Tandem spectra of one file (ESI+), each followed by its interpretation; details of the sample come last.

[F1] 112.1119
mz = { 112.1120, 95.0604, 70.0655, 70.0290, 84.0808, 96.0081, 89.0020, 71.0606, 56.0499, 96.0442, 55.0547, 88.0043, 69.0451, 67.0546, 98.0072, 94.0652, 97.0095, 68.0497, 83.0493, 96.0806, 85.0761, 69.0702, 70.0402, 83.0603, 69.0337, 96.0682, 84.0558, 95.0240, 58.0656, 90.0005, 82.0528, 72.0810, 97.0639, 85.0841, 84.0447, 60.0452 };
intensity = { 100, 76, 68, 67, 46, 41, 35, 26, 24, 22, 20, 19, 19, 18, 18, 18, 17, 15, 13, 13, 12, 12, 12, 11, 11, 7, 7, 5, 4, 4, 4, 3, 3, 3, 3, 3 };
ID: Ion C7H14N+, likely [M+H]+ of C7H13N; structure open. Observed at 8.7 min.

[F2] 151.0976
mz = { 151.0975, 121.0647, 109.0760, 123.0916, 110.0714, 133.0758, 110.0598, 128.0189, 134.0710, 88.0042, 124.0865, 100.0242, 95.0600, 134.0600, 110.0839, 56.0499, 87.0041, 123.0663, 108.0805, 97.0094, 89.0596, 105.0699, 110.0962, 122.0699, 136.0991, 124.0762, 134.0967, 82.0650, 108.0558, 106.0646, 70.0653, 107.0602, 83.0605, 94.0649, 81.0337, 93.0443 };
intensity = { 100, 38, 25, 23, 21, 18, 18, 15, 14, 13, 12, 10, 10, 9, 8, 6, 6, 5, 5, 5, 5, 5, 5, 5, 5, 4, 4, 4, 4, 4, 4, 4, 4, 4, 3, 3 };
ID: Fragment formulas: 110.0714 C5H8N3+, 109.0760 C6H9N2+. Best ion formula, uncertain: C7H11N4+. Observed at 8.5 min.

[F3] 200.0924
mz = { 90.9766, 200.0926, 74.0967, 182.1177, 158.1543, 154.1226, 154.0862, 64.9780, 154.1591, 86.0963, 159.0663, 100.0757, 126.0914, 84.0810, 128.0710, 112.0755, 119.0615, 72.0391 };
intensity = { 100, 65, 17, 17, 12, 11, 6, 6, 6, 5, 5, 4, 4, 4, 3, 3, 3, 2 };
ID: Best ion formula, uncertain: C9H14NO4+. The call may need more than this one scan. Observed at 8.7 min.

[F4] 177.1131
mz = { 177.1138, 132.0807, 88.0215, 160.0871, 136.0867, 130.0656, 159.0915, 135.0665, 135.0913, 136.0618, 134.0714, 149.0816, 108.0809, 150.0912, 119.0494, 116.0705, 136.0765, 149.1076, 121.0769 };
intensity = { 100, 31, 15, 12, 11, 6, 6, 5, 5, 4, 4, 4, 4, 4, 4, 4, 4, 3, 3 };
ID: Assigned ions: 160.0871 C9H10N3+, 149.0816 C7H9N4+, 136.0867 C7H10N3+, 135.0913 C8H11N2+, 135.0665 C6H7N4+, 134.0714 C7H8N3+. Composition C9H13N4+; not identified further. Observed at 8.5 min.

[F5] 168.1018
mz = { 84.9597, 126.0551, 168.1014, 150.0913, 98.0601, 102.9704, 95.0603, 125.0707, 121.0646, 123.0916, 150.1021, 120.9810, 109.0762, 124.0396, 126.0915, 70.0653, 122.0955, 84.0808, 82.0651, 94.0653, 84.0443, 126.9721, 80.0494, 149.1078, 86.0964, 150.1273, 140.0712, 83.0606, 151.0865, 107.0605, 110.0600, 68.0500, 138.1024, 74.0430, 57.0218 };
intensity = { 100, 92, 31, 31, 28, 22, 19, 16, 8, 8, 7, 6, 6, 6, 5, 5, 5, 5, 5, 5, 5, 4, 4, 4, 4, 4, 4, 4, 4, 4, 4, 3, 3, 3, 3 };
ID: Assigned ions: 150.0913 C9H12NO+, 126.0551 C6H8NO2+. Composition C9H14NO2+; not identified further. Observed at 8.6 min.

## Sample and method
Mass spectrometer: Q Exactive
Study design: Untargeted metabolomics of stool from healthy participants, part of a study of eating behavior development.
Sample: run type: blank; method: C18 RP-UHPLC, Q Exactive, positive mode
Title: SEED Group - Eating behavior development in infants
